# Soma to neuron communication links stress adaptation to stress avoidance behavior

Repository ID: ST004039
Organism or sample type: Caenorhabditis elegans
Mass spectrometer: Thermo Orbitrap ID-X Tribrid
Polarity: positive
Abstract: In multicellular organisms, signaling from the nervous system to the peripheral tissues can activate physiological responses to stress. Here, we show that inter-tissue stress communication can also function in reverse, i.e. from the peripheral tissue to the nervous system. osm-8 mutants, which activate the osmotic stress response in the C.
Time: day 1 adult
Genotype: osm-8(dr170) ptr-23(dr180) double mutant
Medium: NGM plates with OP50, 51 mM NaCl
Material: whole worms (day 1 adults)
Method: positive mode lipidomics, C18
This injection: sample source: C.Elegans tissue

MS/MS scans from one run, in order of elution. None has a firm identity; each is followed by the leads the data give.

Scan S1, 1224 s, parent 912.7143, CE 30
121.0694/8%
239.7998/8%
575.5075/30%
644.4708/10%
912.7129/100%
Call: Composition C58H96NaO6+; not identified further. What was isolated is the M+1 isotope of that ion. The spectrum may be mixed.

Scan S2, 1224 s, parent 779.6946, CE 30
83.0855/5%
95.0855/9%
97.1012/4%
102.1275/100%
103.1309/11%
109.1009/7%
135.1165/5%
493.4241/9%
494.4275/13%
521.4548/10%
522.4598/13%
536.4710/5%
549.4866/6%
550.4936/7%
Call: Composition C48H92NO6+; not identified further. Likely class: Glycerolipids. What was isolated is the M+1 isotope of that ion. The spectrum may be mixed.

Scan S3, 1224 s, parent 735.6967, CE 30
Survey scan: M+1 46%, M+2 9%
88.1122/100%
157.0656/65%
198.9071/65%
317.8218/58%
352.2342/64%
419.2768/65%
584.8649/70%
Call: Composition C46H91N2O4+; not identified further. This ion alone may not settle the call. Some main peaks are unassigned, so the spectrum may be mixed.

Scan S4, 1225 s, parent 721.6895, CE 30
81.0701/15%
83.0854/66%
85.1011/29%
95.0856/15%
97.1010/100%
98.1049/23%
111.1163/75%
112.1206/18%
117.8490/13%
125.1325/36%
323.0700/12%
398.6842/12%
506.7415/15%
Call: Composition C46H90NO4+; not identified further. What was isolated is the M+1 isotope of that ion.

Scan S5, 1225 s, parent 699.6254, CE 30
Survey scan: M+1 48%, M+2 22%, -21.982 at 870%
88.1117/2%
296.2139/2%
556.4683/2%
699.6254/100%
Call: Composition C44H84NaO4+; not identified further. This ion alone may not settle the call.

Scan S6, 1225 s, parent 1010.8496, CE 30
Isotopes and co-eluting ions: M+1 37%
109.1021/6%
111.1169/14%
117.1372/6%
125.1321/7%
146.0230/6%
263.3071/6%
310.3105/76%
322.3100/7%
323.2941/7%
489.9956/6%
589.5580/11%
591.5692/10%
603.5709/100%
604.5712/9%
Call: Low-mass fragments fit 125.1321 C9H17+, 111.1169 C8H15+.

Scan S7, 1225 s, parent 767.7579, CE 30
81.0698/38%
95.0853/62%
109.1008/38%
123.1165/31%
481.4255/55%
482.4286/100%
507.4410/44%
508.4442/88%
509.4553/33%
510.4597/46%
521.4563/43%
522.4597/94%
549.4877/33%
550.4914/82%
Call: Ion formula probably C48H99N2O4+. This ion alone may not settle the call. Some main peaks are unassigned, so the spectrum may be mixed. The spectrum may be mixed.

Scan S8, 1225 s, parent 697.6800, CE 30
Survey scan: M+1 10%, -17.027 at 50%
75.0224/41%
83.0856/69% C6H11+
88.1120/54% C5H14N+
97.1010/100% C7H13+
111.1167/98% C8H15+
112.1199/46%
125.1315/44% C9H17+
169.9514/41%
266.2585/55%
629.0034/46%
Call: Ion formula probably C43H89N2O4+. This ion alone may not settle the call.

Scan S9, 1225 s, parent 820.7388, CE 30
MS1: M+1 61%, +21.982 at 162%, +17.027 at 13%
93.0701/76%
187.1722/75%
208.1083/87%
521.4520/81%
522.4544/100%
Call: Ion formula probably C51H98NO6+.

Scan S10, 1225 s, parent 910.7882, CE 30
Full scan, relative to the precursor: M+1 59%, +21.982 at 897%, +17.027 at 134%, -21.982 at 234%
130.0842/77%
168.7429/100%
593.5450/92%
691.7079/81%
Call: Composition C58H104NO6+; not identified further. This scan alone may not settle the call.

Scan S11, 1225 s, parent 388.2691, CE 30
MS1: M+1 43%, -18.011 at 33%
55.0448/9%
88.1118/100% C5H14N+
102.1279/16% C6H16N+
108.9725/8%
215.8574/8%
229.0280/9%
276.8100/9%
Call: Ion formula probably C20H38NO6+. This scan alone may not settle the call.

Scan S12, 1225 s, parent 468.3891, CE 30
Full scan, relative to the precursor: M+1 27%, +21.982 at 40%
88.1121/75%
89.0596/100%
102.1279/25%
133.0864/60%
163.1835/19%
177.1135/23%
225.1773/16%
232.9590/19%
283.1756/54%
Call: Ion formula probably C24H54NO7+. Likely class: Organooxygen compounds.

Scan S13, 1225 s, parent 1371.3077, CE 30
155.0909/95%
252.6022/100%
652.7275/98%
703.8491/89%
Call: Ion formula probably C88H172NO8+. This ion alone may not settle the call. Some main peaks are unassigned, so the spectrum may be mixed.

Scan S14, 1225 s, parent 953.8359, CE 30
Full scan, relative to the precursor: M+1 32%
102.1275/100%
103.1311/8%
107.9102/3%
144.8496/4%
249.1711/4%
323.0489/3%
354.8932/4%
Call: Ion formula probably C61H110NO6+. What was isolated is the M+1 isotope of that ion.

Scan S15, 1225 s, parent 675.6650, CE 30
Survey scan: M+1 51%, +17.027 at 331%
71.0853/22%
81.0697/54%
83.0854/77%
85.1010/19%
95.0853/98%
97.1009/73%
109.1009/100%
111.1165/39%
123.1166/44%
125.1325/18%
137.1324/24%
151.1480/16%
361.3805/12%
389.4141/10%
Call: Candidate ion formulas, none certain: C45H87O3+ (88% of fragment height). The first would be C45H86O3 as [M+H]+. If C45H87O3+: main product ions: 389.4141 C28H53+, 151.1480 C11H19+, 137.1324 C10H17+, 125.1325 C9H17+, 123.1166 C9H15+, 111.1165 C8H15+, 109.1009 C8H13+, 97.1009 C7H13+, 95.0853 C7H11+, 85.1010 C6H13+, 83.0854 C6H11+, 81.0697 C6H9+, 71.0853 C5H11+.

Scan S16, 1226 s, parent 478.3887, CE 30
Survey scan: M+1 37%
88.1119/100% C5H14N+
Call: Composition C29H52NO4+; not identified further.

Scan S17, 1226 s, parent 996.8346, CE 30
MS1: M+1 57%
107.0853/8% C8H11+
109.1009/14% C8H13+
111.1167/6% C8H15+
121.1010/17% C9H13+
123.1159/5% C9H15+
135.1167/14% C10H15+
149.1323/8% C11H17+
265.2527/7% C18H33O+
307.2993/44% C21H39O+
310.3103/100% C20H40NO+
339.2895/6% C21H39O3+
560.5763/19% C38H74NO+
589.5555/20% C39H73O3+
658.5540/32% C38H77NO5P+
Call: Tentatively CCCCCCC=CCCCCCCCC(=O)OC(COCCCCCCCCCCC=CCCCCCCCC)COP(=O)(O)OCCNC(=O)CCCCCCCCCCCCCCCCC or a related isomer (C59H114NO8P, [M+H]+). Likely class: Glycerophospholipids.

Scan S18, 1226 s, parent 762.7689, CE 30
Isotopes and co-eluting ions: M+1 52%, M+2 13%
88.1120/100% C5H14N+
Call: Ion formula probably C50H100NO3+.

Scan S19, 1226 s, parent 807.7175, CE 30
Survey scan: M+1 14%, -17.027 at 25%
95.0853/26% C7H11+
109.1010/27% C8H13+
121.1012/27% C9H13+
123.1171/16% C9H15+
135.1167/38% C10H15+
136.1206/15%
507.4416/16%
508.4463/15%
520.4445/23%
521.4479/37%
522.4501/20% C32H60NO4+
548.4759/54%
549.4786/100%
550.4797/63%
Call: Ion formula probably C49H95N2O6+. This ion alone may not settle the call.

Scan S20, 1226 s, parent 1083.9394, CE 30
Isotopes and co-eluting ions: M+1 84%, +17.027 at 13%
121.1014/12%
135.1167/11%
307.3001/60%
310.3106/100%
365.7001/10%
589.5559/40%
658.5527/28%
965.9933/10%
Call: Low-mass fragments fit 135.1167 C10H15+, 121.1014 C9H13+.

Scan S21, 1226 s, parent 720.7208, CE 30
81.0697/14% C6H9+
83.0854/58% C6H11+
85.1010/25% C6H13+
95.0855/11% C7H11+
97.1010/100% C7H13+
109.1011/12% C8H13+
111.1165/73% C8H15+
123.1167/8% C9H15+
125.1322/35% C9H17+
139.1474/9% C10H19+
147.1175/8% C11H15+
175.1484/7% C13H19+
245.2268/22% C18H29+
263.2373/16% C18H31O+
Call: Probably Cer 47:0;O3, C47H95NO4, as [M+H-H2O]+. This scan alone may not settle the call. The spectrum may be mixed.

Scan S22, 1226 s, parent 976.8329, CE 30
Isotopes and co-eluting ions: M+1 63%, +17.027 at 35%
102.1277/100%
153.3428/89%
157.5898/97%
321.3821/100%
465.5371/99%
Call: Ion formula probably C63H110NO6+. Some main peaks are unassigned, so the spectrum may be mixed.

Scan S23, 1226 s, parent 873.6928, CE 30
95.0849/4% C7H11+
96.8881/2%
97.0779/4%
109.1012/2% C8H13+
121.1015/2% C9H13+
223.8173/2%
392.0910/2%
549.4847/3% C33H66NaO4+
571.4621/3%
583.4656/3%
583.5851/2%
605.4554/11% C40H61O4+
873.6929/100% C55H94NaO6+ precursor
Call: Ion formula probably C55H94NaO6+. The spectrum may be mixed.

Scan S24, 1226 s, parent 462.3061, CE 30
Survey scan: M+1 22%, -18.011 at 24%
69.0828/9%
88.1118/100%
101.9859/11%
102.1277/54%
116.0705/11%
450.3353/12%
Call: Low-mass fragments fit 116.0705 C5H10NO2+, 102.1277 C6H16N+, 88.1118 C5H14N+. Candidate ion formulas, none certain: C23H44NO8+ (68% of fragment height).

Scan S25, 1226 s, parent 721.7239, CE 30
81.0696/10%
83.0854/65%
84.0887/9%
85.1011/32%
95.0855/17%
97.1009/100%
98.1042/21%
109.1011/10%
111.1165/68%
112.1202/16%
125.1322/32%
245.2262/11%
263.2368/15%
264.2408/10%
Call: Tentatively the lipid Cer 47:0;O3 (C47H95NO4, [M+H-H2O]+). What was isolated is the M+1 isotope of that ion. The spectrum may be mixed.

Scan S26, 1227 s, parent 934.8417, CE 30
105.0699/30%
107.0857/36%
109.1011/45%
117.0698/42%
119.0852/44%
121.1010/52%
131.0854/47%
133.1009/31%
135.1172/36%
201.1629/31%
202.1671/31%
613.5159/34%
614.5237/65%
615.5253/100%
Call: Low-mass fragments fit 133.1009 C10H13+, 131.0854 C10H11+, 121.1010 C9H13+, 119.0852 C9H11+, 117.0698 C9H9+, 109.1011 C8H13+, 107.0857 C8H11+, 105.0699 C8H9+. The spectrum may be mixed.

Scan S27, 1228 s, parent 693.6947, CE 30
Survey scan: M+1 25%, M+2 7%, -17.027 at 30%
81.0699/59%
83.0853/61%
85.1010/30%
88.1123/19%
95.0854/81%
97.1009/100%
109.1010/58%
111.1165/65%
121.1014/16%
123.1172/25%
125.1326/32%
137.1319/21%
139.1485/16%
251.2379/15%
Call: Ion formula probably C45H90NO3+. What was isolated is the M+1 isotope of that ion.

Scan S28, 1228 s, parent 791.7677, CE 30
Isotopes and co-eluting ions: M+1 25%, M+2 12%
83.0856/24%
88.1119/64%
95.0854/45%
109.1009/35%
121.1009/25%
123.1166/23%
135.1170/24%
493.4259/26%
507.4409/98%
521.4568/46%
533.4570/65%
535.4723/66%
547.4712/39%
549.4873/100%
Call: Low-mass fragments fit 135.1170 C10H15+, 123.1166 C9H15+, 121.1009 C9H13+, 109.1009 C8H13+, 95.0854 C7H11+, 88.1119 C5H14N+, 83.0856 C6H11+.

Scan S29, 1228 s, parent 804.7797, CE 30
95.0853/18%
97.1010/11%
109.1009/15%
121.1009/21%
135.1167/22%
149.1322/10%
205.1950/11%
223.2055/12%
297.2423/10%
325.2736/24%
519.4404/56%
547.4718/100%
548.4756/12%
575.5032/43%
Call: Low-mass fragments fit 149.1322 C11H17+, 135.1167 C10H15+, 121.1009 C9H13+, 109.1009 C8H13+, 97.1010 C7H13+, 95.0853 C7H11+. The spectrum may be mixed.
